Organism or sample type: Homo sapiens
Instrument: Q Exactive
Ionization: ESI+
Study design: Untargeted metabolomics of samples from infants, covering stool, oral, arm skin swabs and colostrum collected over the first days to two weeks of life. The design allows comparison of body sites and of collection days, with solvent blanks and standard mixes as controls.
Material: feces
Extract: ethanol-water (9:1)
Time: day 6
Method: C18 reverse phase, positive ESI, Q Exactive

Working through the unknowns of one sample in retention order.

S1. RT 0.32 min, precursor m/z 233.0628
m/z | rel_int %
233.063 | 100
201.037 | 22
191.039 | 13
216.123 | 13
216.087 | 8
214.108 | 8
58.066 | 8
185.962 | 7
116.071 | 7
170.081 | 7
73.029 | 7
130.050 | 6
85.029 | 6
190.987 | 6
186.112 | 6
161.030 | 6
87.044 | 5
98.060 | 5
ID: Losses from the precursor: CH4O to 201.037. Ion C7H14NaO7+, likely [M+Na]+ of C7H14O7; structure open.

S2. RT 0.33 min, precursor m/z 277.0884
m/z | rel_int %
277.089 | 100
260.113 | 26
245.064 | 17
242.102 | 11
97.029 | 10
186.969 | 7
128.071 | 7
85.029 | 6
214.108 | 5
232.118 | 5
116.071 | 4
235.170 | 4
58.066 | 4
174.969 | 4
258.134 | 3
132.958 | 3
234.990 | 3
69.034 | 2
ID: Losses from the precursor: CH4O to 245.064. Ion C9H18NaO8+, likely [M+Na]+ of C9H18O8; structure open.

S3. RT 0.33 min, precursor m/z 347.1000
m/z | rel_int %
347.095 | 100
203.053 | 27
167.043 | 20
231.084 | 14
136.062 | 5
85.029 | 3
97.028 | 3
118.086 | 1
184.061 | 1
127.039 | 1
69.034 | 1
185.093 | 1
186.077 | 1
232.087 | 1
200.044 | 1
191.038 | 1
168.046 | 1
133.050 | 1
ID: By mass alone: 118.086 C5H12NO2+, 85.029 C4H5O2+.

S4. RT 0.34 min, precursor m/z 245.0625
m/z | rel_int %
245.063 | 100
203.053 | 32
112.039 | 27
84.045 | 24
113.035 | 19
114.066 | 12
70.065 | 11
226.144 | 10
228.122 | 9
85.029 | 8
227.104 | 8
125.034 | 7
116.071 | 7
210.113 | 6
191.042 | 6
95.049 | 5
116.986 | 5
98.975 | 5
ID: Losses from the precursor: C2H2O to 203.053. By mass alone: 125.034 C5H5N2O2+, 85.029 C4H5O2+.

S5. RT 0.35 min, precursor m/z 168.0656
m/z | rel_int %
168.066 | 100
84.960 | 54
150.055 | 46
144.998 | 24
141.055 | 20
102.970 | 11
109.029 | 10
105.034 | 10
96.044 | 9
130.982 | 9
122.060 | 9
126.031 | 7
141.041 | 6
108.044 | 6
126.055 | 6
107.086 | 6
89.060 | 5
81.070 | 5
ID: Losses from the precursor: H2O to 150.055, HCN to 141.055, CH2O2 to 122.060, C2H4O2 to 108.044. Composition C8H10NO3+; not identified further.

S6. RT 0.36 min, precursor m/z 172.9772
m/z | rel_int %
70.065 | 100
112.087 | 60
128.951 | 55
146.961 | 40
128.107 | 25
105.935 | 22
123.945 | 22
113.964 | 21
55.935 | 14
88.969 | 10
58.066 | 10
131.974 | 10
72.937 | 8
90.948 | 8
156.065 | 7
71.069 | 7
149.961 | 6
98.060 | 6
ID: Probably not a sample metabolite as such: iron adduct ion, FeC4H7NO3+.

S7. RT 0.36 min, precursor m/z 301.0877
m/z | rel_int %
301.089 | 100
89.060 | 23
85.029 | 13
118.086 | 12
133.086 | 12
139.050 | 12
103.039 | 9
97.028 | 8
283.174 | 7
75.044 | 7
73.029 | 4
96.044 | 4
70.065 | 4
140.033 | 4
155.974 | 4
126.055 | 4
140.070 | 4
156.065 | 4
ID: By mass alone: 103.039 C4H7O3+, 89.060 C4H9O2+, 85.029 C4H5O2+. Possible markers: 89.060 (polyethylene glycol unit). Formula candidates: C8H17N2O10+ (score 0.22, explains 88%).

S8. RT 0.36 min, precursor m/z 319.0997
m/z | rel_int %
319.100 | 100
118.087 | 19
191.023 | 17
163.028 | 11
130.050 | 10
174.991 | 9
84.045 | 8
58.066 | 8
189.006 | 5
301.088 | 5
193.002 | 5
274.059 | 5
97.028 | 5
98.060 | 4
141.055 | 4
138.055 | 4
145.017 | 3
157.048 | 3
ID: Reads as metal adduct ion.
